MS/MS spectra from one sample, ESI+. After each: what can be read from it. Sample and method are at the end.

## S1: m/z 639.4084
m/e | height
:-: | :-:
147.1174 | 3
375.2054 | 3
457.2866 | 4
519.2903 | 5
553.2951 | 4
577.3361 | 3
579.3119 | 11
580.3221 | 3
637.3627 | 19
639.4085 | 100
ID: Tentative composition C35H59O10+. A better scan would help confirm this. RT = 6.4 min

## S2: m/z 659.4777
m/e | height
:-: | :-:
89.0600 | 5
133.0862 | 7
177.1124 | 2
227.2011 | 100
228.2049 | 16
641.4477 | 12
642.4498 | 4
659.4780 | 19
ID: Low-mass fragments fit 133.0862 C6H13O3+, 89.0600 C4H9O2+. No formula scored well. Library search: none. RT = 6.3 min

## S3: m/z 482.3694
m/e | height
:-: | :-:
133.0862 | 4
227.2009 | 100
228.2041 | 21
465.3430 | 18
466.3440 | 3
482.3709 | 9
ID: [M+NH4]+ of C24H48O8; probably CCCCCCCCCCCC(=O)OCCOCCOCCOCCOCCOCCO or a near isomer. Class: Fatty Acyls. RT = 6.4 min.
Chance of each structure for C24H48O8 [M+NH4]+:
- 0.77 CCCCCCCCCCCC(=O)OCCOCCOCCOCCOCCOCCO
- 0.23 other
Annotated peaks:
- 133.0862 C6H13O3+
- 227.2009 C14H27O2+
- 465.3430 C24H49O8+ (loss of NH3)
- 482.3709 C24H52NO8+ precursor

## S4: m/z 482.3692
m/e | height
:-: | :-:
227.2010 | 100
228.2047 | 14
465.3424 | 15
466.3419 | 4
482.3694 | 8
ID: [M+NH4]+ of C24H48O8; probably CCCCCCCCCCCC(=O)OCCOCCOCCOCCOCCOCCO or a near isomer. Class: Fatty Acyls. RT = 6.4 min.
Chance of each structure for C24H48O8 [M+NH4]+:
- 0.77 CCCCCCCCCCCC(=O)OCCOCCOCCOCCOCCOCCO
- 0.23 other
Annotated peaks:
- 227.2010 C14H27O2+
- 465.3424 C24H49O8+ (loss of NH3)
- 482.3694 C24H52NO8+ precursor

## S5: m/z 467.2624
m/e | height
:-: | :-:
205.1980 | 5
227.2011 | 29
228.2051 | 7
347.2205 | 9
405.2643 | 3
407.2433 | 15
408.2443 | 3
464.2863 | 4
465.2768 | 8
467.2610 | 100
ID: Tentative composition C23H40NaO8+. A better scan would help confirm this. RT = 6.4 min.
Annotated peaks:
- 227.2011 C14H27O2+
- 407.2433 C23H35O6+ (loss of H5NaO2)
- 467.2610 C23H40NaO8+ precursor

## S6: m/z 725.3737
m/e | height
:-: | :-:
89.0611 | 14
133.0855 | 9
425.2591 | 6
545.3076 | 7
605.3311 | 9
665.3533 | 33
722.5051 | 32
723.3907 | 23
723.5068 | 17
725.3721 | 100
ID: Tentative composition C35H58NaO14+. A better scan would help confirm this. RT = 6.4 min

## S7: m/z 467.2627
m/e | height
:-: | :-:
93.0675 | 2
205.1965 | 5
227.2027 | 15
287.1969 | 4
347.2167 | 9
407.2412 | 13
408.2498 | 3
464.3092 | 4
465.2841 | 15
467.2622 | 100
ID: Tentative composition C23H40NaO8+. A better scan would help confirm this. RT = 6.4 min

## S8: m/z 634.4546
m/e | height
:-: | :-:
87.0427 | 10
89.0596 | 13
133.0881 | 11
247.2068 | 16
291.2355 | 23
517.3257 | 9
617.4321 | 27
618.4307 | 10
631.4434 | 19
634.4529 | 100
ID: Tentative composition C33H64NO10+. RT = 6.4 min

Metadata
Organism or sample type: Homo sapiens
Acquired on: maXis impact HD
Sample: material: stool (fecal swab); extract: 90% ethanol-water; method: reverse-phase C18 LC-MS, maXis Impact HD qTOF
Study: American Gut Phase 1 - Metabolomics
